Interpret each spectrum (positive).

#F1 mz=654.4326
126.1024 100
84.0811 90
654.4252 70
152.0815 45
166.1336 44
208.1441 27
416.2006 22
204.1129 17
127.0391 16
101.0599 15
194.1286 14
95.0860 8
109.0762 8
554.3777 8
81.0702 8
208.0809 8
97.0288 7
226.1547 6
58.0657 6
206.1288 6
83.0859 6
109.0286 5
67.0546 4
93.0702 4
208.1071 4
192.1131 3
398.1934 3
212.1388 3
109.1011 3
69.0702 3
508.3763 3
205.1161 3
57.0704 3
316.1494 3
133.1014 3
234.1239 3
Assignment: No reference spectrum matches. Formula: undetermined. Small ions: 166.1336 C9H16N3+, 152.0815 C7H10N3O+, 127.0391 C6H7O3+, 109.0762 C6H9N2+, 109.0286 C6H5O2+, 101.0599 C5H9O2+, 97.0288 C5H5O2+, 95.0860 C7H11+, 84.0811 C5H10N+, 83.0859 C6H11+, 81.0702 C6H9+, 58.0657 C3H8N+. RT = 389 s

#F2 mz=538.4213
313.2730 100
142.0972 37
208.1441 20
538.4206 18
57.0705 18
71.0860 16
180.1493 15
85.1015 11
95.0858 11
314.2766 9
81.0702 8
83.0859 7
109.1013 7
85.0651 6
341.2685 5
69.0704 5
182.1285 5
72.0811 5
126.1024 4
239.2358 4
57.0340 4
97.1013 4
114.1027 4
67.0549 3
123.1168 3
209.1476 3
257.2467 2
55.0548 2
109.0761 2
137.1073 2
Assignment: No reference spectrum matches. Formula: undetermined. Small ions: 142.0972 C6H12N3O+, 109.1013 C8H13+, 95.0858 C7H11+, 85.1015 C6H13+, 85.0651 C5H9O+, 83.0859 C6H11+, 81.0702 C6H9+, 72.0811 C4H10N+, 71.0860 C5H11+, 69.0704 C5H9+, 57.0705 C4H9+. RT = 390 s

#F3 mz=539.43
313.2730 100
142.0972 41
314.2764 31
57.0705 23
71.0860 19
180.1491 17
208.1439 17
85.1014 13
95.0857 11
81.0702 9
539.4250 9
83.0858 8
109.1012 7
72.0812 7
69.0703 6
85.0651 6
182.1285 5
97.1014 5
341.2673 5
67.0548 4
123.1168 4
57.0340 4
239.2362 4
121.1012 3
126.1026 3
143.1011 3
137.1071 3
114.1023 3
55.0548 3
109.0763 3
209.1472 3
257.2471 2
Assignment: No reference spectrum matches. Formula: undetermined. Small ions: 142.0972 C6H12N3O+, 109.1012 C8H13+, 95.0857 C7H11+, 85.1014 C6H13+, 85.0651 C5H9O+, 83.0858 C6H11+, 81.0702 C6H9+, 72.0812 C4H10N+, 71.0860 C5H11+, 69.0703 C5H9+, 57.0705 C4H9+. RT = 391 s

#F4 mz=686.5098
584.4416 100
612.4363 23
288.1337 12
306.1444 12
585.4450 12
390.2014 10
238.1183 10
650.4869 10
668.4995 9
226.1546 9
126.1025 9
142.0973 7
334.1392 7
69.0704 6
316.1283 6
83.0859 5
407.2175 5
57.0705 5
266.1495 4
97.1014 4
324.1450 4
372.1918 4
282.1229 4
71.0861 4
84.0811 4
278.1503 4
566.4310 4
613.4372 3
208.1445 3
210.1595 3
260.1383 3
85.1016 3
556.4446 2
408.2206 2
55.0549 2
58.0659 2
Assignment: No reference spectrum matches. Formula: undetermined. Small ions: 142.0973 C6H12N3O+, 83.0859 C6H11+, 69.0704 C5H9+, 57.0705 C4H9+. RT = 391 s

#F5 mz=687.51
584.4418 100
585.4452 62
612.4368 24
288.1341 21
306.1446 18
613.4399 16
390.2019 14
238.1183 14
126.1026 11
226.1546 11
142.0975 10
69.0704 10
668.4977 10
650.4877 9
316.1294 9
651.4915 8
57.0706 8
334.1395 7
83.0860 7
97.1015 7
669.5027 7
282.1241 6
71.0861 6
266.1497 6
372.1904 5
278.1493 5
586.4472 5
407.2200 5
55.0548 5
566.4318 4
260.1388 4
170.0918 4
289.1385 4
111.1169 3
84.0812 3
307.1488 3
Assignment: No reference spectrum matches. Formula: undetermined. Small ions: 142.0975 C6H12N3O+, 97.1015 C7H13+, 83.0860 C6H11+, 71.0861 C5H11+, 69.0704 C5H9+, 57.0706 C4H9+. RT = 392 s

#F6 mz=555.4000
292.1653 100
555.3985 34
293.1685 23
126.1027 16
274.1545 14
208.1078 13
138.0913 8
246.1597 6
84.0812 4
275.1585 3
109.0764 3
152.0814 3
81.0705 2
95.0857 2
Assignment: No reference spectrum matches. Formula: undetermined. Small ions: 138.0913 C8H12NO+. RT = 393 s

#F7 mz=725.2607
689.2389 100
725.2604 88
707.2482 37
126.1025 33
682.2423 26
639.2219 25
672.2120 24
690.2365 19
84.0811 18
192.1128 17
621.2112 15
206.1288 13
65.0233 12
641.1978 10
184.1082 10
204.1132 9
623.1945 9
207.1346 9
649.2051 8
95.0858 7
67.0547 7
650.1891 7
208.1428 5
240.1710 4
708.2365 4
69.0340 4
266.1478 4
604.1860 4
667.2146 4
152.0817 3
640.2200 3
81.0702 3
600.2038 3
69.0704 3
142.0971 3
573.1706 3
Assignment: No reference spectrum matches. Formula: undetermined. Small ions: 95.0858 C7H11+, 84.0811 C5H10N+, 67.0547 C5H7+. RT = 394 s

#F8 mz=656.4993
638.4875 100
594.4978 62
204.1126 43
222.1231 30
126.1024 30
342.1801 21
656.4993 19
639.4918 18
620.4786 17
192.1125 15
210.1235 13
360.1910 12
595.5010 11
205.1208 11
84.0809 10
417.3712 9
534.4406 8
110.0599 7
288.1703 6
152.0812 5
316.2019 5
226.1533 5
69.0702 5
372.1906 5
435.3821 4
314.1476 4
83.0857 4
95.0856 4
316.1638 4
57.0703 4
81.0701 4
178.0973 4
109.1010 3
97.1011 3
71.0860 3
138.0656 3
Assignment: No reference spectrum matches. Formula: undetermined. Small ions: 110.0599 C6H8NO+, 84.0809 C5H10N+. RT = 395 s

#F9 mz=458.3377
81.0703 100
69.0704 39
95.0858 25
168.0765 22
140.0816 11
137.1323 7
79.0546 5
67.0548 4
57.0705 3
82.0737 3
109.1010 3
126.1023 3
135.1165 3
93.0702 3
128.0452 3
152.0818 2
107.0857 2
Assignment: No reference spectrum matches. Formula: undetermined. Small ions: 168.0765 C7H10N3O2+, 140.0816 C6H10N3O+, 137.1323 C10H17+, 95.0858 C7H11+, 81.0703 C6H9+, 69.0704 C5H9+. RT = 395 s

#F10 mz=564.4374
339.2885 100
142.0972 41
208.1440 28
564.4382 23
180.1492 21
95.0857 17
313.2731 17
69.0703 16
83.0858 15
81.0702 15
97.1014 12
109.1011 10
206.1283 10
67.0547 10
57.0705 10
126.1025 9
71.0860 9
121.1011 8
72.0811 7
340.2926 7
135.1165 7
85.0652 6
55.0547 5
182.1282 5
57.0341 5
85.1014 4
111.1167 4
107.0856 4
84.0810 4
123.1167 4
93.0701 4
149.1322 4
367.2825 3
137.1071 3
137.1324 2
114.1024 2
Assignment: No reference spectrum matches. Formula: undetermined. Small ions: 142.0972 C6H12N3O+, 135.1165 C10H15+, 121.1011 C9H13+, 109.1011 C8H13+, 97.1014 C7H13+, 95.0857 C7H11+, 85.0652 C5H9O+, 83.0858 C6H11+, 81.0702 C6H9+, 72.0811 C4H10N+, 71.0860 C5H11+, 69.0703 C5H9+, 67.0547 C5H7+, 57.0705 C4H9+, 55.0547 C4H7+. RT = 396 s

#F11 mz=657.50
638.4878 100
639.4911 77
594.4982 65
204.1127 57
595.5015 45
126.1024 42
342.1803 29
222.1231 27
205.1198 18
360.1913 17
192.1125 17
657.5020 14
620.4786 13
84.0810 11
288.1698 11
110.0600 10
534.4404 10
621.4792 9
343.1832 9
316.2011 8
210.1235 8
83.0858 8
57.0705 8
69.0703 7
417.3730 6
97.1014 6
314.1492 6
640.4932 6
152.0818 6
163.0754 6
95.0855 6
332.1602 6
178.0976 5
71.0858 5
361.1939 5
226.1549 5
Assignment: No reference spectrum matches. Formula: undetermined. Small ions: 152.0818 C7H10N3O+, 110.0600 C6H8NO+, 97.1014 C7H13+, 95.0855 C7H11+, 84.0810 C5H10N+, 83.0858 C6H11+, 71.0858 C5H11+, 69.0703 C5H9+, 57.0705 C4H9+. RT = 396 s

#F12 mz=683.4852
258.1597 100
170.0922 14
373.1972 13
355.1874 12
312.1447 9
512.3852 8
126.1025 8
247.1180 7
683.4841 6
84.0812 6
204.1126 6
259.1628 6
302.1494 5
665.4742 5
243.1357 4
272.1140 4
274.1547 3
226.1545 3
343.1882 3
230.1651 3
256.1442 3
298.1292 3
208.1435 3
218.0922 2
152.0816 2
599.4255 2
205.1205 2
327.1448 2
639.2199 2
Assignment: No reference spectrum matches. Formula: undetermined. Small ions: 170.0922 C7H12N3O2+, 84.0812 C5H10N+. RT = 398 s

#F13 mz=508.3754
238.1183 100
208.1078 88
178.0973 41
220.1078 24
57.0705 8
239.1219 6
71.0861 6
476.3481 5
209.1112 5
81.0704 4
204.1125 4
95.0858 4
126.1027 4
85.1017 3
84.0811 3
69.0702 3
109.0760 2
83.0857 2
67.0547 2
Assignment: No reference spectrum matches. Formula: undetermined. Small ions: 71.0861 C5H11+, 57.0705 C4H9+. RT = 398 s

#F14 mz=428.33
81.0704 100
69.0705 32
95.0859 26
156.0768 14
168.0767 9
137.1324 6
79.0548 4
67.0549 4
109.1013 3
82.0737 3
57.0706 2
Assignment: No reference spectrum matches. Formula: undetermined. Small ions: 168.0767 C7H10N3O2+, 156.0768 C6H10N3O2+, 137.1324 C10H17+, 95.0859 C7H11+, 81.0704 C6H9+, 69.0705 C5H9+. RT = 399 s

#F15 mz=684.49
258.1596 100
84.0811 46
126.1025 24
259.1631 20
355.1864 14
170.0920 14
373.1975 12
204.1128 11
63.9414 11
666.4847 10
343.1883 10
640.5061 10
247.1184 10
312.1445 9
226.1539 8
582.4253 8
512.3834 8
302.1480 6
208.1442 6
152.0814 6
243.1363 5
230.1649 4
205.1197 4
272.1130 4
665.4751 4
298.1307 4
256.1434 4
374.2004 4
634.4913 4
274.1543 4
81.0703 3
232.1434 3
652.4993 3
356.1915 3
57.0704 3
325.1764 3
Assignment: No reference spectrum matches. Formula: undetermined. Small ions: 170.0920 C7H12N3O2+, 152.0814 C7H10N3O+, 84.0811 C5H10N+. RT = 399 s

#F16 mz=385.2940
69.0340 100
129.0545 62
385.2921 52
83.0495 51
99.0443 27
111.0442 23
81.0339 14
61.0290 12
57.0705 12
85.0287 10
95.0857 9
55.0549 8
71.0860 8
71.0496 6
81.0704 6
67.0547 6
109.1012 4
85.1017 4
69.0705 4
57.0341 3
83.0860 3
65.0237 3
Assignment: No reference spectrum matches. Formula: undetermined. Small ions: 129.0545 C6H9O3+, 111.0442 C6H7O2+, 99.0443 C5H7O2+, 95.0857 C7H11+, 85.0287 C4H5O2+, 83.0495 C5H7O+, 81.0704 C6H9+, 81.0339 C5H5O+, 71.0860 C5H11+, 71.0496 C4H7O+, 69.0340 C4H5O+, 67.0547 C5H7+, 61.0290 C2H5O2+, 57.0705 C4H9+, 55.0549 C4H7+. RT = 400 s

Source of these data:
Organism: Euphorbiaceae
Instrument: Q-Exactive Plus
Preparation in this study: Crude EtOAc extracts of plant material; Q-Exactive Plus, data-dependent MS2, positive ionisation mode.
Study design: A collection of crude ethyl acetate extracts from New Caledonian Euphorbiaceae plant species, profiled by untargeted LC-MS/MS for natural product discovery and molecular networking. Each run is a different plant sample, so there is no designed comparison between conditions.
Run details: setting: New Caledonia; material: plant crude extract; extract: ethyl acetate; method: Q-Exactive Plus, ddMS2, positive mode
Project: New Caledonian Euphorbiaceae part1
Tags: euphorbiaceae, new-caledonia
Repository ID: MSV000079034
